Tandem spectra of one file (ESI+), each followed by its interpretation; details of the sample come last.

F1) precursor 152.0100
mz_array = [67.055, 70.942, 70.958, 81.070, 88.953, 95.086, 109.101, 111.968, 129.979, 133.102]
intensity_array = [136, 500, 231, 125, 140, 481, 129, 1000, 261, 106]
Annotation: No confident match or formula. Observed at 7.9 min.

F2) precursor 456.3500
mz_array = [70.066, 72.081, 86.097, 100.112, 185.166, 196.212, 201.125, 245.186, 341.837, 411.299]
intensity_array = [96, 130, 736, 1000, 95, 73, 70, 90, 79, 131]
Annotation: Low-mass fragments fit 100.112 C6H14N+, 86.097 C5H12N+, 72.081 C4H10N+, 70.066 C4H8N+. Ranked ion formulas (unconfirmed): C26H50NO3S+ (55% of fragment height). Observed at 3.5 min.

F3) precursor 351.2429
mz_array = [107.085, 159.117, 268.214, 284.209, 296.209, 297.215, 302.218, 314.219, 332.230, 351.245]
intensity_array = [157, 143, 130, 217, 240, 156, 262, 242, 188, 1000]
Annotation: Low-mass fragments fit 159.117 C12H15+, 107.085 C8H11+. Observed at 3.3 min.

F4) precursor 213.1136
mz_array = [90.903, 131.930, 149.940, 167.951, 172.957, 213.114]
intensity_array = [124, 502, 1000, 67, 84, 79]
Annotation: Reads as inorganic or metal-containing ion. Estimated probability 0.80. Observed at 8.9 min.

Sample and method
Source: Rattus
Acquired on: Q Exactive
Preparation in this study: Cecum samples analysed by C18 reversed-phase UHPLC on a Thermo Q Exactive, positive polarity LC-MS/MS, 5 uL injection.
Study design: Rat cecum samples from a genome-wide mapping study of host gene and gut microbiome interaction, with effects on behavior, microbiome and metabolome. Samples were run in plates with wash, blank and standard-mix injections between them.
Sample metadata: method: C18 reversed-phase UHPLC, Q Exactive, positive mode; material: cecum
Data set: SEED - Rat Cecum
Accession: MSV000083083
